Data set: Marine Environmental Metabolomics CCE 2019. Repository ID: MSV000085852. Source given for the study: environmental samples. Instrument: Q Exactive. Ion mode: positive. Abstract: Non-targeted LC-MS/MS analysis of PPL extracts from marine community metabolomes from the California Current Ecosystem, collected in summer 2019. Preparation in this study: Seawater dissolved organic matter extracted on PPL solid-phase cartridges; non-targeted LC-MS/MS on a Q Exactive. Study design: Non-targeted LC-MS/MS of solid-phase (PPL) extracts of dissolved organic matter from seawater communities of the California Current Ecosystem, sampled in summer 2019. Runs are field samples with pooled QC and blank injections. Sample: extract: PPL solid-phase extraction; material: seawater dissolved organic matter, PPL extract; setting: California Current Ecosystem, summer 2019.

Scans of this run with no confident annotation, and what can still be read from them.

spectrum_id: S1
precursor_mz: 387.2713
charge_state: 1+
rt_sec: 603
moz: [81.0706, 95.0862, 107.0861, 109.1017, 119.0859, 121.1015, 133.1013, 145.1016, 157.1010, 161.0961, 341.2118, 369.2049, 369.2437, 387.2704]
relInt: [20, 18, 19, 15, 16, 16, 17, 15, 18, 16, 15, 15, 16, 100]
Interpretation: Likely formula C19H40O6 ([M+Na]+, ion C19H40NaO6+). Another ion of the same compound would help confirm this.
Peak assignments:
- m/z 387.2704 precursor
- m/z 161.0961 C11H13O+
- m/z 157.1010 C12H13+
- m/z 145.1016 C11H13+
- m/z 133.1013 C10H13+
- m/z 121.1015 C9H13+
- m/z 119.0859 C9H11+
- m/z 109.1017 C8H13+
- m/z 107.0861 C8H11+
- m/z 95.0862 C7H11+
- m/z 81.0706 C6H9+

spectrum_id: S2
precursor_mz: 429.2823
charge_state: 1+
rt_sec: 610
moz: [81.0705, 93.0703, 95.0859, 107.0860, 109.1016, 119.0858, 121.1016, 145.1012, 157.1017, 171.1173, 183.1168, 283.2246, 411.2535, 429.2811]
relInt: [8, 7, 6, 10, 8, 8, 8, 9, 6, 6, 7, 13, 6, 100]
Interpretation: Likely formula C21H42O7 ([M+Na]+, ion C21H42NaO7+). Another ion of the same compound would help confirm this.
Peak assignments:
- m/z 429.2811 precursor
- m/z 283.2246 C15H32NaO3+
- m/z 183.1168 C14H15+
- m/z 171.1173 C13H15+
- m/z 157.1017 C12H13+
- m/z 145.1012 C11H13+
- m/z 121.1016 C9H13+
- m/z 119.0858 C9H11+
- m/z 109.1016 C8H13+
- m/z 107.0860 C8H11+
- m/z 95.0859 C7H11+
- m/z 93.0703 C7H9+
- m/z 81.0705 C6H9+

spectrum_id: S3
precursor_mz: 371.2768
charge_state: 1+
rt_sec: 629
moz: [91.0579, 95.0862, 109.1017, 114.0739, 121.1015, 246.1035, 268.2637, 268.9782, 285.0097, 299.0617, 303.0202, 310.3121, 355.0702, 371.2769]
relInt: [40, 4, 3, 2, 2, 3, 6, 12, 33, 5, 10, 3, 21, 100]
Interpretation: The ion is C19H40NaO5+. Another ion of the same compound would help confirm this. Some main peaks are unassigned, so the spectrum may be mixed.

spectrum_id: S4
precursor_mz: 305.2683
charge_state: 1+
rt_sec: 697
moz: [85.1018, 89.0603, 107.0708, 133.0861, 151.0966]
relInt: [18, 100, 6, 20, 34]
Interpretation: [M+H]+ of C17H36O4; probably 2-[2-(2-undecoxyethoxy)ethoxy]ethanol, CCCCCCCCCCCOCCOCCOCCO or a near isomer. Likely class: Organooxygen compounds.
Peak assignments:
- m/z 151.0966 C6H15O4+
- m/z 107.0708 C4H11O3+
- m/z 85.1018 C6H13+
Possible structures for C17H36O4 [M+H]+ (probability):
- 0.71 2-[2-(2-undecoxyethoxy)ethoxy]ethanol, CCCCCCCCCCCOCCOCCOCCO
- 0.03 2-[2-[2-(8-methyldecoxy)ethoxy]ethoxy]ethanol, CCC(C)CCCCCCCOCCOCCOCCO
- 0.26 none of these
